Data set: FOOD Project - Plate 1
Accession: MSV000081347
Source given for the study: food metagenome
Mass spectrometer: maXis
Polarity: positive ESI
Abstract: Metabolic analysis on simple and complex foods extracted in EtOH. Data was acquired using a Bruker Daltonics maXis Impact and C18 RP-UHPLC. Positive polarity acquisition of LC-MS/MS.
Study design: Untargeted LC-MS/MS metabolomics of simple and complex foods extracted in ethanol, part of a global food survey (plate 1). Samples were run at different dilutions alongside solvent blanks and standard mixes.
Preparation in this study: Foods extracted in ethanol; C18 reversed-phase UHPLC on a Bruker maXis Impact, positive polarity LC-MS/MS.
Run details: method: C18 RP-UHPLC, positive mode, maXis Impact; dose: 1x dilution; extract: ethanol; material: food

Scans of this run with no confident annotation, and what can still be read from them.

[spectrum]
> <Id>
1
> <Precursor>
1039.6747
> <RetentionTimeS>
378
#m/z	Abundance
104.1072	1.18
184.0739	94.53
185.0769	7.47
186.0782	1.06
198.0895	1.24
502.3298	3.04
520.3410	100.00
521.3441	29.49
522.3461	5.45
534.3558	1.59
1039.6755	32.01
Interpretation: Best ion formula, uncertain: C52H101N2O14P2+. Some main peaks are unassigned, so the spectrum may be mixed.

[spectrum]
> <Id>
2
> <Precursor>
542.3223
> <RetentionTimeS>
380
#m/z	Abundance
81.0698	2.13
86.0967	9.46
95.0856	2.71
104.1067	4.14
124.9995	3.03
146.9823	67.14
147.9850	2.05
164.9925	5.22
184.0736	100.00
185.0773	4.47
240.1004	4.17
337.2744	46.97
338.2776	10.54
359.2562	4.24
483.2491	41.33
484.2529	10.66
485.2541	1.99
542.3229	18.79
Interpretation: Best ion formula, uncertain: C26H50NNaO7P+.
Fragment ions: 542.3229: precursor; 483.2491: C23H41NaO7P+ loss of C3H9N; 359.2562: C21H36NaO3+ loss of C5H14NO4P; 337.2744: C21H37O3+; 164.9925: C2H7NaO5P+; 146.9823: C2H5NaO4P+; 104.1067: C5H14NO+; 86.0967: C5H12N+

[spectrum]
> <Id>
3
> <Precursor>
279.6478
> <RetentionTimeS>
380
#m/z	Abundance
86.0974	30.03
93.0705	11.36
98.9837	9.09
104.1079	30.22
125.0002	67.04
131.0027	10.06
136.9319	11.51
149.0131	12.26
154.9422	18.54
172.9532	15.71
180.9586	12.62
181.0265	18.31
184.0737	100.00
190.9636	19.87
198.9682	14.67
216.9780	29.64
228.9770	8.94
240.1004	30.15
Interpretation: No formula scored well. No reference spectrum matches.

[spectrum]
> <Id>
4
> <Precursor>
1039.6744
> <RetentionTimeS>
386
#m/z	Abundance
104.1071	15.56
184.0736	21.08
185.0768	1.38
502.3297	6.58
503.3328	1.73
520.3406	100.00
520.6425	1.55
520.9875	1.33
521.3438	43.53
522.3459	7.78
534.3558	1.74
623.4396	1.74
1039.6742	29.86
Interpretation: Best ion formula, uncertain: C52H101N2O14P2+. Some main peaks are unassigned, so the spectrum may be mixed.

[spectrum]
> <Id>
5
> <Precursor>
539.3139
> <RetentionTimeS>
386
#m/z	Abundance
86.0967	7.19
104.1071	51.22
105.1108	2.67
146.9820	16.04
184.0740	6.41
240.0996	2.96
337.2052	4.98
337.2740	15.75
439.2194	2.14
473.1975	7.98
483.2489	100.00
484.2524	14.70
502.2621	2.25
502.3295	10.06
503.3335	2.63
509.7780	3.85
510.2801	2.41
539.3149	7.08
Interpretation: Fragments with one fitting formula: 104.1071 C5H14NO+, 86.0967 C5H12N+. Possible markers: 104.1071 (choline). No formula scored well. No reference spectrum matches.

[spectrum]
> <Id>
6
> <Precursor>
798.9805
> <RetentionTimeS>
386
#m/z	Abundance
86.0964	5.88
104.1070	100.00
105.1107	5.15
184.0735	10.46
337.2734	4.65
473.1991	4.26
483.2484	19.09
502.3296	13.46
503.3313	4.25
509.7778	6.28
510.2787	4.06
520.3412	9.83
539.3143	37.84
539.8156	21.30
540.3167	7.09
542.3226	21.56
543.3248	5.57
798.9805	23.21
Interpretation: Fragments with one fitting formula: 104.1070 C5H14NO+, 86.0964 C5H12N+. Possible markers: 104.1070 (choline). No formula scored well. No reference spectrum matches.

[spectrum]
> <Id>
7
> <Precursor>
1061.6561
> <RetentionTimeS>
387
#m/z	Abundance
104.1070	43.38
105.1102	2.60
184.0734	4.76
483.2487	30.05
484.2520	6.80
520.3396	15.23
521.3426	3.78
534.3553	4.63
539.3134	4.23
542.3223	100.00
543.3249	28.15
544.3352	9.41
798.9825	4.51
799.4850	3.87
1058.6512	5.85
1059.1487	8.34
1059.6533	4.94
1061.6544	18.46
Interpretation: Best ion formula, uncertain: C52H100N2NaO14P2+. Some main peaks are unassigned, so the spectrum may be mixed.

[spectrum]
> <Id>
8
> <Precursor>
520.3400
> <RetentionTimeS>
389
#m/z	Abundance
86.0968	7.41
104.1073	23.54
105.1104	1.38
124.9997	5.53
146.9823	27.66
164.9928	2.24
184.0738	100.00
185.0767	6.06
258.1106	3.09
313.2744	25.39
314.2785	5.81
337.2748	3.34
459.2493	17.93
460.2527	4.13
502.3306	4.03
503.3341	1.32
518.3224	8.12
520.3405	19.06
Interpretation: Tentatively the lipid LPC 18:2 (C26H50NO7P, [M+H]+).
Fragment ions: 520.3405: precursor; 502.3306: C26H49NO6P+ loss of H2O; 313.2744: C19H37O3+; 184.0738: C5H15NO4P+; 124.9997: C2H6O4P+; 104.1073: C5H14NO+; 86.0968: C5H12N+

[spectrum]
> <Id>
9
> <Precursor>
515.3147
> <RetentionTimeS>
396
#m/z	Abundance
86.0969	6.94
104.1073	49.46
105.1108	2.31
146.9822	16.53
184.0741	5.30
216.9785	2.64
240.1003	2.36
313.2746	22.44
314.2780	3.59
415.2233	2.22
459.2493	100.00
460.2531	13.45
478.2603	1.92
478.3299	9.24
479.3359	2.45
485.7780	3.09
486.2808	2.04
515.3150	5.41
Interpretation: Fragments with one fitting formula: 104.1073 C5H14NO+, 86.0969 C5H12N+. Possible markers: 104.1073 (choline). No formula scored well. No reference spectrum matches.

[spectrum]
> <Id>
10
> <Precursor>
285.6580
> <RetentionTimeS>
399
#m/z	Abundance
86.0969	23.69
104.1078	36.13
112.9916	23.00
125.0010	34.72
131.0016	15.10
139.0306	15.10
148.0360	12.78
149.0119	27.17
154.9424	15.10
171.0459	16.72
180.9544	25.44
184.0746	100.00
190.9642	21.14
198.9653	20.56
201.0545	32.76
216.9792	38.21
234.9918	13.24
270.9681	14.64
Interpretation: No formula scored well. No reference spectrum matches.

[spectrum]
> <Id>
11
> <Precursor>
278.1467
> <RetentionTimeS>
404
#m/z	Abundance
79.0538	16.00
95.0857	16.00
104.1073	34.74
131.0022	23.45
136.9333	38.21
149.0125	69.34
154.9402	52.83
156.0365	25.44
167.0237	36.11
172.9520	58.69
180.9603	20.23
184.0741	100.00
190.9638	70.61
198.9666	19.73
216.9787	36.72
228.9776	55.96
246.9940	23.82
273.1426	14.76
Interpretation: Fragments with one fitting formula: 104.1073 C5H14NO+, 95.0857 C7H11+, 79.0538 C6H7+. Possible markers: 104.1073 (choline). No formula scored well. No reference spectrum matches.

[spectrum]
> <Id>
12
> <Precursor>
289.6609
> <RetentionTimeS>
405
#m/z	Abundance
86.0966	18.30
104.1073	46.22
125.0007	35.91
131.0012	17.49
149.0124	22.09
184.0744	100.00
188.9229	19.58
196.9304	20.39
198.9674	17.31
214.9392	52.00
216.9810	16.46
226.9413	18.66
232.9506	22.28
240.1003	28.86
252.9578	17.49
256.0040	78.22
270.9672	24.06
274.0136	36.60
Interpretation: Fragments with one fitting formula: 86.0966 C5H12N+. No formula scored well. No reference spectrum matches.

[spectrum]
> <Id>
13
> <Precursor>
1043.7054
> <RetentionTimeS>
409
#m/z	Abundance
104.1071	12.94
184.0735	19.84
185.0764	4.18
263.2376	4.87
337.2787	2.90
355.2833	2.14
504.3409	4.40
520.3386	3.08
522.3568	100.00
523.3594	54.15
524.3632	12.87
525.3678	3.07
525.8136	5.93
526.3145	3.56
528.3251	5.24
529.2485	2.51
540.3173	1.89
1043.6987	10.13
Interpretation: The ion is C52H105N2O14P2+. Some main peaks are unassigned, so the spectrum may be mixed.

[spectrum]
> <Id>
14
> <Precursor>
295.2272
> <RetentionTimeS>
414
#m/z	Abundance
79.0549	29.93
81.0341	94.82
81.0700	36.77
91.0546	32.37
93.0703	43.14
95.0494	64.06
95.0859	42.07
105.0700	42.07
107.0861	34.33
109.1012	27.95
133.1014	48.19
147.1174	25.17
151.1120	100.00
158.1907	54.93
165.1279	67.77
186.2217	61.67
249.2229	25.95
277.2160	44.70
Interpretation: Tentatively the lipid FA 18:3;O (C18H30O3, [M+H]+).
Fragment ions: 277.2160: C18H29O2+ loss of H2O; 249.2229: C17H29O+ loss of CH2O2; 165.1279: C11H17O+ loss of C7H14O2; 151.1120: C10H15O+ loss of C8H16O2; 147.1174: C11H15+ loss of C7H16O3; 133.1014: C10H13+ loss of C8H18O3; 109.1012: C8H13+ loss of C10H18O3; 107.0861: C8H11+ loss of C10H20O3; 105.0700: C8H9+ loss of C10H22O3; 95.0859: C7H11+; 95.0494: C6H7O+; 93.0703: C7H9+; 91.0546: C7H7+; 81.0700: C6H9+; 81.0341: C5H5O+; 79.0549: C6H7+

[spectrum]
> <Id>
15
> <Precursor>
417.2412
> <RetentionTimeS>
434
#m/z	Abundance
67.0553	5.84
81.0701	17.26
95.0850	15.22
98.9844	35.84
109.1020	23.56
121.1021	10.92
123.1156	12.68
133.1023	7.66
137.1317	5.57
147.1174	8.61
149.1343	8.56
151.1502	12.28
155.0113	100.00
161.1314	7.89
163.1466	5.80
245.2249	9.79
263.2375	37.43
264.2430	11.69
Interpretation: Best ion formula, uncertain: C21H38O6P+.
Fragment ions: 263.2375: C18H31O+ loss of C3H7O5P; 155.0113: C3H8O5P+; 147.1174: C11H15+; 133.1023: C10H13+; 121.1021: C9H13+; 109.1020: C8H13+; 98.9844: H4O4P+; 95.0850: C7H11+; 81.0701: C6H9+; 67.0553: C5H7+
Ranked candidates for C21H37O6P [M+H]+: CPA(18:2(9Z,12Z)/0:0), CCCCCC=CCC=CCCCCCCCC(=O)OCC1COP(=O)(O)O1, p=0.43; other, p=0.57

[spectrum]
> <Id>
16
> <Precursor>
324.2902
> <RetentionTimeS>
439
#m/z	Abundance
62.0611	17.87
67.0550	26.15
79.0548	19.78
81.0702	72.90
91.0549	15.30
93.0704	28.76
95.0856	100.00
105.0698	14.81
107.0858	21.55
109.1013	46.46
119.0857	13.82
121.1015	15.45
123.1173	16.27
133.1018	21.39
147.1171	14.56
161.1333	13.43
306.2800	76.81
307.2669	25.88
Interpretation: C20H38NO2+; most likely C20H37NO2 as [M+H]+. No structure assigned.
Fragment ions: 306.2800: C20H36NO+ loss of H2O; 161.1333: C12H17+ loss of C8H21NO2; 147.1171: C11H15+ loss of C9H23NO2; 133.1018: C10H13+ loss of C10H25NO2; 123.1173: C9H15+; 121.1015: C9H13+; 119.0857: C9H11+; 109.1013: C8H13+; 107.0858: C8H11+; 105.0698: C8H9+; 95.0856: C7H11+; 93.0704: C7H9+; 91.0549: C7H7+; 81.0702: C6H9+; 79.0548: C6H7+; 67.0550: C5H7+; 62.0611: C2H8NO+

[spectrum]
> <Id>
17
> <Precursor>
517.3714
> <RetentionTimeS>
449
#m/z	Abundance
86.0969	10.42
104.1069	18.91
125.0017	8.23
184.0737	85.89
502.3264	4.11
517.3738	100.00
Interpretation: Fragments with one fitting formula: 104.1069 C5H14NO+, 86.0969 C5H12N+. Possible markers: 104.1069 (choline). No formula scored well. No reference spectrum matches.

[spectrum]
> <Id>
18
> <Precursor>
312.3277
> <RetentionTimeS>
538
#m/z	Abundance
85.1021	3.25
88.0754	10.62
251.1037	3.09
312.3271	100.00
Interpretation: C20H42NO+; most likely C20H41NO as [M+H]+. No structure assigned. This scan alone may not settle the call.
Fragment ions: 312.3271: precursor; 88.0754: C4H10NO+; 85.1021: C6H13+
Ranked candidates for C20H41NO [M+H]+: 4-hexadecylmorpholine, CCCCCCCCCCCCCCCCN1CCOCC1, p=0.13; other, p=0.87

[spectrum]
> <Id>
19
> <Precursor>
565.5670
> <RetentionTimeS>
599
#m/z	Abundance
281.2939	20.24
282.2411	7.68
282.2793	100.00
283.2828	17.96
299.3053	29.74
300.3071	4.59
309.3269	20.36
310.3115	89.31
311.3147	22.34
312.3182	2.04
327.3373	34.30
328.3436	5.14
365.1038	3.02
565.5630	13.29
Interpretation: Likely N-[2-(hexadecanoylamino)ethyl]octadecanamide, CCCCCCCCCCCCCCCCCC(=O)NCCNC(=O)CCCCCCCCCCCCCCC or a close isomer (C36H72N2O2, [M+H]+).
Fragment ions: 565.5630: precursor; 327.3373: C20H43N2O+; 310.3115: C20H40NO+; 309.3269: C20H41N2+; 299.3053: C18H39N2O+; 282.2793: C18H36NO+
Ranked candidates for C36H72N2O2 [M+H]+: N-[2-(hexadecanoylamino)ethyl]octadecanamide, CCCCCCCCCCCCCCCCCC(=O)NCCNC(=O)CCCCCCCCCCCCCCC, p=0.73; other, p=0.27

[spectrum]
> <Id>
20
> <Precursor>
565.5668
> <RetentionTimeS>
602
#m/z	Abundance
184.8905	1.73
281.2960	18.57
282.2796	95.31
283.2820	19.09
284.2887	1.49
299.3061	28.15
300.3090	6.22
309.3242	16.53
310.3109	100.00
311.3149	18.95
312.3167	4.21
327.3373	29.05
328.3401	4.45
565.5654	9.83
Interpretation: Likely N-[2-(hexadecanoylamino)ethyl]octadecanamide, CCCCCCCCCCCCCCCCCC(=O)NCCNC(=O)CCCCCCCCCCCCCCC or a close isomer (C36H72N2O2, [M+H]+). Likely class: Fatty Acyls.
Fragment ions: 565.5654: precursor; 327.3373: C20H43N2O+; 310.3109: C20H40NO+; 299.3061: C18H39N2O+; 282.2796: C18H36NO+; 281.2960: C18H37N2+
Ranked candidates for C36H72N2O2 [M+H]+: N-[2-(hexadecanoylamino)ethyl]octadecanamide, CCCCCCCCCCCCCCCCCC(=O)NCCNC(=O)CCCCCCCCCCCCCCC, p=0.73; other, p=0.27

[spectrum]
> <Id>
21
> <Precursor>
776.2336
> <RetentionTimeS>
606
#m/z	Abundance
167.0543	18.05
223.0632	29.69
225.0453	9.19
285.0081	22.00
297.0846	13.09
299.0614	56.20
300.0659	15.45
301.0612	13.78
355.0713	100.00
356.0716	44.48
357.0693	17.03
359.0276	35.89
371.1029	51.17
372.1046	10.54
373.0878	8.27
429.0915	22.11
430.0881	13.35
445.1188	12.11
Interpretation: Likely siloxane background ion.

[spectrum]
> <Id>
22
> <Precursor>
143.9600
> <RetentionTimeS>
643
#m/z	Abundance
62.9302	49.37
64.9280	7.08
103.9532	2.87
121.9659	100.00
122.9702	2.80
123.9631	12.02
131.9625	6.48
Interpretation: Likely inorganic or metal-containing ion.

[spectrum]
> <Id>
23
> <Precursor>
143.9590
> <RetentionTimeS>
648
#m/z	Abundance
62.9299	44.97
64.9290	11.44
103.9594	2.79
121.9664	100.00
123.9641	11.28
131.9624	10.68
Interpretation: Likely inorganic or metal-containing ion.

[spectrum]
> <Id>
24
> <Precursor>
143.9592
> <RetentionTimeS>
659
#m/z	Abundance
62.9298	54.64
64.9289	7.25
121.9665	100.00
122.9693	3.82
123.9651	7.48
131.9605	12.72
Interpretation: Likely inorganic or metal-containing ion.

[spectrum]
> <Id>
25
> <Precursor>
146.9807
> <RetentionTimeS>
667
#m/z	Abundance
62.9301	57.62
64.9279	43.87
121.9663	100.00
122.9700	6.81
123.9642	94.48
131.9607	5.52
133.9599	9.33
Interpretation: Likely inorganic or metal-containing ion.
